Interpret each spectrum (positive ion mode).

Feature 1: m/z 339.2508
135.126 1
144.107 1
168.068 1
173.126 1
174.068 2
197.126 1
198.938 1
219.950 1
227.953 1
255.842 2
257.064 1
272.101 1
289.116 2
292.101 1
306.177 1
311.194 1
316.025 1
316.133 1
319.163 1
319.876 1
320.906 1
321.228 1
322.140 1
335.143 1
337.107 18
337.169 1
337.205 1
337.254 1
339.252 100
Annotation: Best ion formula, uncertain: C18H36NaO4+. A better scan would help confirm this. It comes off at 284 s.

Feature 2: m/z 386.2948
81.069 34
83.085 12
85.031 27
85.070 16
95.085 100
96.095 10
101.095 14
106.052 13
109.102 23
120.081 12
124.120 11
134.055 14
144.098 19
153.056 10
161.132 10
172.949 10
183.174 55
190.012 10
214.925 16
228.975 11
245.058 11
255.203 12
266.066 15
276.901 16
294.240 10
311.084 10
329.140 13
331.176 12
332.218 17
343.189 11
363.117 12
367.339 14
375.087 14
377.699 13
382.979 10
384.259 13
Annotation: Best ion formula, uncertain: C21H40NO5+. A better scan would help confirm this. It comes off at 286 s.

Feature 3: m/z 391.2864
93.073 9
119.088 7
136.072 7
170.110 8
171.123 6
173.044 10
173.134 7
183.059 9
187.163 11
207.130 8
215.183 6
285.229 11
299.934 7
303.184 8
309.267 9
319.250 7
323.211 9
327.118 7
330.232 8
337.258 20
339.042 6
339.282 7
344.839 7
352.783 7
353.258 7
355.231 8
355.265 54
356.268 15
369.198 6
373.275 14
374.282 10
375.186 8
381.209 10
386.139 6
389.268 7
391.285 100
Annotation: Ion formula C24H39O4+; adduct and structure open. It comes off at 288 s.

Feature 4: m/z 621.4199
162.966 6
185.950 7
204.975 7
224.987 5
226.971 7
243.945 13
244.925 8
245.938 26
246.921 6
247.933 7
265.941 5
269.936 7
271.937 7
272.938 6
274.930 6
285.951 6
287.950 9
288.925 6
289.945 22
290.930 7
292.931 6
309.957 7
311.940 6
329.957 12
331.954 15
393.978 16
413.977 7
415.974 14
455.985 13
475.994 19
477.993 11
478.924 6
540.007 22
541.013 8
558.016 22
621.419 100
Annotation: Ion formula C30H62NaO11+; adduct and structure open. This ion alone may not settle the call. Some main peaks are unassigned, so the spectrum may be mixed. It comes off at 290 s.

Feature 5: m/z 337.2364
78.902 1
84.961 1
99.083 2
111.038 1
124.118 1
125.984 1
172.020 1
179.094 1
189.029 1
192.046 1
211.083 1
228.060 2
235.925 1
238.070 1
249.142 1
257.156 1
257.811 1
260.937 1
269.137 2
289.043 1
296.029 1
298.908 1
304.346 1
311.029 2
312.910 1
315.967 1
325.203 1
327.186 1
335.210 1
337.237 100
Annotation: Best ion formula, uncertain: C20H33O4+. A better scan would help confirm this. It comes off at 292 s.

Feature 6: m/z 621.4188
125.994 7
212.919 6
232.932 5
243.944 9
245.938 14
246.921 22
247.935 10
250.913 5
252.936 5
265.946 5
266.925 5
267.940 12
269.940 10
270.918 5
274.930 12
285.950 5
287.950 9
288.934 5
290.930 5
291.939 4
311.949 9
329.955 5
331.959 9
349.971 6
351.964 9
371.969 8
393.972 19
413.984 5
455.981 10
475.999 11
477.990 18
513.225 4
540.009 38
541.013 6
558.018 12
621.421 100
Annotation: Ion formula C30H62NaO11+; adduct and structure open. This ion alone may not settle the call. Some main peaks are unassigned, so the spectrum may be mixed. It comes off at 292 s.

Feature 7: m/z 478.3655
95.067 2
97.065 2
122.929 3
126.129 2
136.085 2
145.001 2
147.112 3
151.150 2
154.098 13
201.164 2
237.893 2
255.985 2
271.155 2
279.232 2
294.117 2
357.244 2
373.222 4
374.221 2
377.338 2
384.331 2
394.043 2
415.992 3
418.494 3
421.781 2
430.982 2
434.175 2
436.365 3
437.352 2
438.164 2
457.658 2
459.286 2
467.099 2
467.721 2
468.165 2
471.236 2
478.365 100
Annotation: Low-mass fragments fit 151.150 C11H19+, 147.112 C6H15N2O2+, 126.129 C8H16N+. No formula scored well. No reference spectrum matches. It comes off at 299 s.

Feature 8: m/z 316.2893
81.070 18 C6H9+
83.087 37 C6H11+
95.082 11
97.103 64 C7H13+
109.102 13 C8H13+
111.117 31 C8H15+
125.131 21
129.095 12
133.101 24 C10H13+
137.095 11
139.113 15 C9H15O+
139.153 15
147.120 15
149.061 32
149.111 9
149.129 14
153.128 9 C10H17O+
161.136 25
163.148 11 C12H19+
165.131 25
167.144 10 C11H19O+
175.147 15
179.148 31
179.181 13
193.162 10
207.175 10
211.166 17
219.218 10
225.191 11
245.188 10
245.226 25 C18H29+ loss of H9NO3
263.236 100 C18H31O+ loss of 2 H2O + NH3
268.948 10
281.248 19 C18H33O2+ loss of H2O + NH3
299.257 18 C18H35O3+ loss of NH3
316.286 64 C18H38NO3+ (precursor)
Annotation: Ion C18H38NO3+, likely [M+NH4]+ of C18H34O3; structure open. A better scan would help confirm this. It comes off at 300 s.
Possible structures for C18H34O3 [M+NH4]+ (probability): FA 18:1+1O, CCCCCCCCC1OC1CCCCCCCC(=O)O: 12%; other: 88%

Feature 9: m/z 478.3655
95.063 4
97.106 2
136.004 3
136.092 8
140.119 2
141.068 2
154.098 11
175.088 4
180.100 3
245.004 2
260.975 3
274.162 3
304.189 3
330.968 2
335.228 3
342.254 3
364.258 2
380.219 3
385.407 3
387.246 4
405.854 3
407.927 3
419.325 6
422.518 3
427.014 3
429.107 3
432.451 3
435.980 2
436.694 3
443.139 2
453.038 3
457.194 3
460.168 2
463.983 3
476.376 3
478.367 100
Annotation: Low-mass fragments fit 95.063 C5H7N2+. No formula scored well. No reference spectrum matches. It comes off at 301 s.

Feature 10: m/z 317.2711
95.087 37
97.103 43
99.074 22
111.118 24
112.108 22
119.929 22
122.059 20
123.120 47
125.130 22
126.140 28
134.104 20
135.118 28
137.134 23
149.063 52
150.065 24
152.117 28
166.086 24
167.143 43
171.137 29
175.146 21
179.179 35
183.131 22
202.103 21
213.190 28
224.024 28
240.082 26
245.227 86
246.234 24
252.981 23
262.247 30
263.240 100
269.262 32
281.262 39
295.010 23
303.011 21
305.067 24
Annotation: Ion formula C18H37O4+; adduct and structure open. A better scan would help confirm this. It comes off at 301 s.

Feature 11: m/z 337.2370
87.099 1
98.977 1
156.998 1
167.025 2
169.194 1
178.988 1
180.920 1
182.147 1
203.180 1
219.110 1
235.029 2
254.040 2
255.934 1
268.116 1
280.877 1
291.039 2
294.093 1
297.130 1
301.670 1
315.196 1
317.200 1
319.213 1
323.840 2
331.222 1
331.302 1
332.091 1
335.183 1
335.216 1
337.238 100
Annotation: Best ion formula, uncertain: C20H33O4+. A better scan would help confirm this. It comes off at 307 s.

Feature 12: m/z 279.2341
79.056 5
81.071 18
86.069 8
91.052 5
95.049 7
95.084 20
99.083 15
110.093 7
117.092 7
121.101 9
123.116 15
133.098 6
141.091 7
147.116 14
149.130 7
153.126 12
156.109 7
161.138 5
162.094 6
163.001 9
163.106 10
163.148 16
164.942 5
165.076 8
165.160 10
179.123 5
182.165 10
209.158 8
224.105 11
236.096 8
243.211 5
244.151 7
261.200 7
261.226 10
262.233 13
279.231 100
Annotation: Best ion formula, uncertain: C18H31O2+. It comes off at 308 s.

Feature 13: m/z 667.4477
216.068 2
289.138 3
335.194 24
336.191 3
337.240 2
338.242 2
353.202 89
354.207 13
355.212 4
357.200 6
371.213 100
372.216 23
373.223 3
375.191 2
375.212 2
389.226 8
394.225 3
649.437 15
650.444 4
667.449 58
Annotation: Losses from the precursor: H2O to 649.437. Tentative formulas, best first: C38H59N4O6+ (score 0.15, explains 100%); C43H59N2O4+ (score 0.12, explains 95%). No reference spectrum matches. It comes off at 310 s.

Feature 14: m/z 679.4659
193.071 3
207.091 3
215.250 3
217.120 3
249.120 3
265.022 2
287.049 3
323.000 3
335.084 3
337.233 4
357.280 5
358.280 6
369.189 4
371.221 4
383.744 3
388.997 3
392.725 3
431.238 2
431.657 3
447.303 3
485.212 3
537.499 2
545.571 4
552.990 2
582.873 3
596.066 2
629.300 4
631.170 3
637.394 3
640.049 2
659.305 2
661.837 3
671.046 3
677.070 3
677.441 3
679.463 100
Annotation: Best ion formula, uncertain: C33H68NaO12+. This ion alone may not settle the call. It comes off at 311 s.

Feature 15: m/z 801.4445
135.119 7 C10H15+
140.998 8
170.049 6
184.078 8
186.978 6
187.060 13
191.182 7 C14H23+
199.020 10
205.070 6
217.031 12
249.186 7
270.234 8
295.224 6 C16H32NaO3+
345.079 92
346.085 13
361.971 6
363.086 11
400.222 6
417.690 7
435.054 7
476.561 9
478.751 7
489.374 7
499.311 6
587.831 6
633.000 7
682.046 10
700.914 7
701.410 6
712.998 6
753.049 9
753.715 9
762.164 7
763.507 7
789.071 7
801.439 100 C42H66NaO13+ (precursor)
Annotation: Ion C42H66NaO13+, likely [M+Na]+ of C42H66O13; structure open. Likely class: Prenol lipids. It comes off at 314 s.
Possible structures for C42H66O13 [M+Na]+ (probability): CC1OC(OC2C(O)C(OC3CCC4(C)C(CCC5(C)C4CC=C4C6CC(C)(C)CCC6(C(=O)O)CCC45C)C3(C)C)OC(C(=O)O)C2O)C(O)C(O)C1O: 14%; CC1OC(OC2C(C(=O)O)OC(OC3CCC4(C)C(CCC5(C)C4CC=C4C6CC(C)(C)CCC6(C(=O)O)CCC45C)C3(C)C)C(O)C2O)C(O)C(O)C1O: 4%; CC1(C)CCC2(C(=O)O)CCC3(C)C(=CCC4C5(C)CCC(OC6(C)OC(C(=O)O)C(O)C(OC7OCC(O)C(O)C7O)C6O)C(C)(C)C5CCC43C)C2C1: 4%; other: 78%

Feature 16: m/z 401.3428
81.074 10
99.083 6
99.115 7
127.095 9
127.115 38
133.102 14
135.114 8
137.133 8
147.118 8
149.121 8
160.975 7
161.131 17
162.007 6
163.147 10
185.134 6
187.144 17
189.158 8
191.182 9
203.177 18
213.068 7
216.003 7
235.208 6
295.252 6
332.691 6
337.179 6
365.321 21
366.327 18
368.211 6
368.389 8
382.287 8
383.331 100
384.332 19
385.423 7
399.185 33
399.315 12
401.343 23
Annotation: Best ion formula, uncertain: C27H45O2+. It comes off at 318 s.

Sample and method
Organism: Homo sapiens
Instrument: impact
Study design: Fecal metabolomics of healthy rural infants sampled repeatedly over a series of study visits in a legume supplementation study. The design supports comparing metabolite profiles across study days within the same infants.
Sample: time: day 2; extract: ethanol-water (9:1); method: C18 reverse phase, ESI positive, Maxis Impact HD; clinical group: healthy; material: feces
Data set: Malawi Legume Study
Repository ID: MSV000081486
